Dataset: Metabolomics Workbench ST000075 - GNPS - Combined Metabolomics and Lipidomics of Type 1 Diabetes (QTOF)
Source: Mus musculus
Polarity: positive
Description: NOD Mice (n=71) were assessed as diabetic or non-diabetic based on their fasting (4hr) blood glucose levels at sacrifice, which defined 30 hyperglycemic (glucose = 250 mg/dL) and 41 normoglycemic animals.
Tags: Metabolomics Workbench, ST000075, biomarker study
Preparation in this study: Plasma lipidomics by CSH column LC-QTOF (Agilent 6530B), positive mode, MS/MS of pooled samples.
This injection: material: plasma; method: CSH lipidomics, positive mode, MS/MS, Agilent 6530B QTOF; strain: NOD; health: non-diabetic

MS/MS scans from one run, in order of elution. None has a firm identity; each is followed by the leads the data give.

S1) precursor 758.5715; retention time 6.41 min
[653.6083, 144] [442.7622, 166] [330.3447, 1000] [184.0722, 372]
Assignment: Best ion formula, uncertain: C42H81NO8P+. Some main peaks are unassigned, so the spectrum may be mixed.

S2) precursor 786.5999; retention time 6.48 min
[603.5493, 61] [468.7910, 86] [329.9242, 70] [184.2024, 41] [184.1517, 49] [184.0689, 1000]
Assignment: Best ion formula, uncertain: C44H85NO8P+.

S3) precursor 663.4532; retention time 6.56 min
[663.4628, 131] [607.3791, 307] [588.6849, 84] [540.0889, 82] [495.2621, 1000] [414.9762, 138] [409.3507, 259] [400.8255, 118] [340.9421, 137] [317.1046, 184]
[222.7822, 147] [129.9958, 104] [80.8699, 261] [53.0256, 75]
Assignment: Best ion formula, uncertain: C42H64O4P+. This scan alone may not settle the call. Some main peaks are unassigned, so the spectrum may be mixed.

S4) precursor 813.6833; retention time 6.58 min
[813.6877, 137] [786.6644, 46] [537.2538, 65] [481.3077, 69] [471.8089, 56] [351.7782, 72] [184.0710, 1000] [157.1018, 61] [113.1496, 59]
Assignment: Best ion formula, uncertain: C47H94N2O6P+. Some main peaks are unassigned, so the spectrum may be mixed.

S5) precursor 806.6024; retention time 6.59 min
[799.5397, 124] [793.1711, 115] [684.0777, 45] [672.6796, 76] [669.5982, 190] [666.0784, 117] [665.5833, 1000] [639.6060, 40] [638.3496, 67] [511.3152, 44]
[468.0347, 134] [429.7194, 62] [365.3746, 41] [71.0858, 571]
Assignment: Neutral losses: C2H8NO4P to 665.5833. Low-mass fragments fit 71.0858 C5H11+.

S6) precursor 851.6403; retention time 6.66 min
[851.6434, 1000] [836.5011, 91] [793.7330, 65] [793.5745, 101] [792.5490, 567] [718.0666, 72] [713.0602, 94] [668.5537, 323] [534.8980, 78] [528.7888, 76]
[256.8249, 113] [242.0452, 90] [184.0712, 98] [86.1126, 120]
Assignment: Best ion formula, uncertain: C47H93KN2O6P+. This ion alone may not settle the call.

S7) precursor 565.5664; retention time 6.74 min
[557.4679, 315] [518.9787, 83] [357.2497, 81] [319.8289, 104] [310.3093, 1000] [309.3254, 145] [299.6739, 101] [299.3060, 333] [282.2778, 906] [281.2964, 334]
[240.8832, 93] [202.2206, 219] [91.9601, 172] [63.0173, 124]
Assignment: Best ion formula, uncertain: C36H73N2O2+. This scan alone may not settle the call. Estimated probability 0.81.
Assigned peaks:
- 282.2778 C18H36NO+
- 299.3060 C18H39N2O+
- 309.3254 C20H41N2+
- 310.3093 C20H40NO+
Ranked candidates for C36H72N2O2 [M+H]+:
- 0.11 N-[2-(hexadecanoylamino)ethyl]octadecanamide, CCCCCCCCCCCCCCCCCC(=O)NCCNC(=O)CCCCCCCCCCCCCCC
- 0.06 N-[4-(hexadecanoylamino)butyl]hexadecanamide, CCCCCCCCCCCCCCCC(=O)NCCCCNC(=O)CCCCCCCCCCCCCCC
- 0.83 other

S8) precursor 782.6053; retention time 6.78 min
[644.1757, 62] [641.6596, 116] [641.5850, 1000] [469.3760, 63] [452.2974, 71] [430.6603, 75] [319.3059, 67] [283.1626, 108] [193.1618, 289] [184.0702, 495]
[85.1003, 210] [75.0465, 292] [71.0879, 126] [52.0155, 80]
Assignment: Best ion formula, uncertain: C45H85NO7P+.

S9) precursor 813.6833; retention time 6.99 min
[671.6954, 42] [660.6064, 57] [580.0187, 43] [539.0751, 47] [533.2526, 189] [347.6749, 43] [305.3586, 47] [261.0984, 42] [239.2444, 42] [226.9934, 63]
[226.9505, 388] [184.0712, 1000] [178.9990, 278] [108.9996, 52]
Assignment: Best ion formula, uncertain: C47H94N2O6P+.

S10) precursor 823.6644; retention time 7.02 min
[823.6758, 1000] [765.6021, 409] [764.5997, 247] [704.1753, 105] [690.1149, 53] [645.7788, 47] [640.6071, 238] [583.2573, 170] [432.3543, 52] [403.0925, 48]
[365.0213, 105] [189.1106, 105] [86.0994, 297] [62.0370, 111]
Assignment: Best ion formula, uncertain: C46H93N2NaO6P+.

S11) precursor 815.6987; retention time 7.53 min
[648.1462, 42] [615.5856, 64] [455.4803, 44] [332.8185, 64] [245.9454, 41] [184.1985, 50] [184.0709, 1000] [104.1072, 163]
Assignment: Ion formula C47H96N2O6P+; adduct and structure open. Some main peaks are unassigned, so the spectrum may be mixed.

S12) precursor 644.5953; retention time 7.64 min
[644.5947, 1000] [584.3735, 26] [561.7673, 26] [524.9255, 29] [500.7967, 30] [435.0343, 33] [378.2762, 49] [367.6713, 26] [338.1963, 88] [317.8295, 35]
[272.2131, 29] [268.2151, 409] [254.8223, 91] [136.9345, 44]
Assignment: A weak lead: Cer 40:1;O2, C40H79NO3, [M+Na]+. This ion alone may not settle the call. Estimated probability 0.69.

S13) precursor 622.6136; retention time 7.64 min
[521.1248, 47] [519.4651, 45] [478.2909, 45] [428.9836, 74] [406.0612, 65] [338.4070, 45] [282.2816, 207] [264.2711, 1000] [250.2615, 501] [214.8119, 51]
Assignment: Ion formula C40H80NO3+; adduct and structure open.

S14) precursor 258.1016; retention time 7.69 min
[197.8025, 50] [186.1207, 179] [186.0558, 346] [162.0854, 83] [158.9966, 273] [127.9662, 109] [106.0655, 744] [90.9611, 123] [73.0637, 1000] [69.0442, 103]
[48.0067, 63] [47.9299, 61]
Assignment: Low-mass fragments fit 106.0655 C7H8N+, 69.0442 C3H5N2+.

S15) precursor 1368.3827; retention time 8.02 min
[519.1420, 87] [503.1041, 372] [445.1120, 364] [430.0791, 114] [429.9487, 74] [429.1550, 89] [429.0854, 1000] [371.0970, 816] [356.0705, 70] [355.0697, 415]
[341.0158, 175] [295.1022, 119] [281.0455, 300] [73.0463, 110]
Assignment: Likely siloxane background ion. Estimated probability 0.95.

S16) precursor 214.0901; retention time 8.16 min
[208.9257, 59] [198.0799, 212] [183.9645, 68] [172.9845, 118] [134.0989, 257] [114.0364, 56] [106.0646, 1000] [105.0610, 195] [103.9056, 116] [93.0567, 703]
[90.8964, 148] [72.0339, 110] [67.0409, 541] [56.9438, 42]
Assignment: C10H16NO2S+; most likely C10H15NO2S as [M+H]+. No structure assigned. Estimated probability 0.75.
Assigned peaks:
- 93.0567 C6H7N+•
- 106.0646 C7H8N+
- 114.0364 C5H8NS+
Ranked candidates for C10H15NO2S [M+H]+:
- 0.16 Cc1c(CO)c(CO)c2n1C(C)SC2
- 0.04 N-(2-methylsulfonylpropyl)aniline, CC(CNc1ccccc1)S(C)(=O)=O
- 0.80 other

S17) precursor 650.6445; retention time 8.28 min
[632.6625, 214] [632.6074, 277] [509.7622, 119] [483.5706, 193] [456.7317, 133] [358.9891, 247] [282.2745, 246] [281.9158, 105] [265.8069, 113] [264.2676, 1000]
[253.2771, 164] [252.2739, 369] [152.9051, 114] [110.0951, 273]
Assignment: Likely the lipid Cer 42:1;O2 (C42H83NO3, [M+H]+).

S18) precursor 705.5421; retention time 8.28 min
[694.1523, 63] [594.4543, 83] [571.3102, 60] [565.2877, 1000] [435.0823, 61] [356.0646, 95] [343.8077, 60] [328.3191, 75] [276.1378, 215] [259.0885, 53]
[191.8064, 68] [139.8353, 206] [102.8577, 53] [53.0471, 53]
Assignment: Best ion formula, uncertain: C41H78KO6+. This ion alone may not settle the call. Some main peaks are unassigned, so the spectrum may be mixed.

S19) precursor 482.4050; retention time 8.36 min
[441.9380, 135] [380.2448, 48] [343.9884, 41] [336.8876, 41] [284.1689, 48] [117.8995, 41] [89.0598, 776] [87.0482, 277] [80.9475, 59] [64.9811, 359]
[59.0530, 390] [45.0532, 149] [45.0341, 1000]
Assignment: Low-mass fragments fit 89.0598 C4H9O2+, 45.0341 C2H5O+. Commonly read as 89.0598 (polyethylene glycol unit), though other structures fit.

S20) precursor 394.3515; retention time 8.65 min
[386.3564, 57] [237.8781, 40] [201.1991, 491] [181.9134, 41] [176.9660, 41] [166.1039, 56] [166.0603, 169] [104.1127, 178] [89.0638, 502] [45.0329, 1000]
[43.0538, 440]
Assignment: Low-mass fragments fit 45.0329 C2H5O+, 43.0538 C3H7+.

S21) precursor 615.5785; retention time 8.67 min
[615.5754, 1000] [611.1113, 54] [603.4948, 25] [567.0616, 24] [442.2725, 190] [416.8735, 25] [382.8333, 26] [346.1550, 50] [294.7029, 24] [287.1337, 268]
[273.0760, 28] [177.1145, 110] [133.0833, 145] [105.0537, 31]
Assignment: Best ion formula, uncertain: C38H76N2NaO2+. This ion alone may not settle the call.

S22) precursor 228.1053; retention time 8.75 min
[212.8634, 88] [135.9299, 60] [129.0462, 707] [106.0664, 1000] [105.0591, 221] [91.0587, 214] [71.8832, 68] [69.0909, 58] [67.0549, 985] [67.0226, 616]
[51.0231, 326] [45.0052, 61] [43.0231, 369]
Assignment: Best ion formula, uncertain: C11H18NO2S+. This scan alone may not settle the call.

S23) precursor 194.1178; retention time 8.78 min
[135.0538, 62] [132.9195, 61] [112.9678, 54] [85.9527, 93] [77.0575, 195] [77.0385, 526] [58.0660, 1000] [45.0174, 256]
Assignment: Best ion formula, uncertain: C11H16NO2+. Estimated probability 0.84.
Assigned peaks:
- 58.0660 C3H8N+
- 77.0385 C6H5+

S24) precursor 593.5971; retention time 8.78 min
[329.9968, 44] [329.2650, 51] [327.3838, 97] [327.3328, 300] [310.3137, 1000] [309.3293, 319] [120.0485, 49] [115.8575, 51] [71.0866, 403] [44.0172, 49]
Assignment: Best ion formula, uncertain: C38H77N2O2+. This scan alone may not settle the call. Some main peaks are unassigned, so the spectrum may be mixed.

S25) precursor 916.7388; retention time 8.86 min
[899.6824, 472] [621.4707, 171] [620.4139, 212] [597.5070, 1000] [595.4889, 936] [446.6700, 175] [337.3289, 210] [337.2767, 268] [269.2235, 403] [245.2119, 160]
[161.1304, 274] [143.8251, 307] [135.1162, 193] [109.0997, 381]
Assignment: Best ion formula, uncertain: C59H98NO6+.

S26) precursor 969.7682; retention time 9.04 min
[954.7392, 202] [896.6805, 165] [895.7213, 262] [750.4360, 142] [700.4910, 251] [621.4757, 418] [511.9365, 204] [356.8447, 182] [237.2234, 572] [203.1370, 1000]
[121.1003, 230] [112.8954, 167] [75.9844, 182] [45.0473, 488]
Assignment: Best ion formula, uncertain: C63H102NO6+. What was isolated is the M+1 isotope of that ion.

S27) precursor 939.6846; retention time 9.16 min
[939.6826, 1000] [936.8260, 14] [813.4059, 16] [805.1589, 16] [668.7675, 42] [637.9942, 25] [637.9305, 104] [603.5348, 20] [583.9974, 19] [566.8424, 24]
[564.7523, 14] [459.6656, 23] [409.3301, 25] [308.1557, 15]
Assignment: Ion formula C59H96KO6+; adduct and structure open. This ion alone may not settle the call.

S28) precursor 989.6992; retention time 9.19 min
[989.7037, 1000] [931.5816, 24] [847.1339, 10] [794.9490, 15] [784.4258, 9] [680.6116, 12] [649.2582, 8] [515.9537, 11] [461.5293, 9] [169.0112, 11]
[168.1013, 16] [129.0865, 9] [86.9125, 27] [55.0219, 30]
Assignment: Ion formula C63H98KO6+; adduct and structure open. This ion alone may not settle the call.

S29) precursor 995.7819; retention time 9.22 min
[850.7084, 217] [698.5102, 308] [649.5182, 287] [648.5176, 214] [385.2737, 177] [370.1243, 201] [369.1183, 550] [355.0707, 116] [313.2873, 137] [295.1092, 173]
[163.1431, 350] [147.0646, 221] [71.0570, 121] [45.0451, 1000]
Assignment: Low-mass fragments fit 163.1431 C7H19N2O2+.
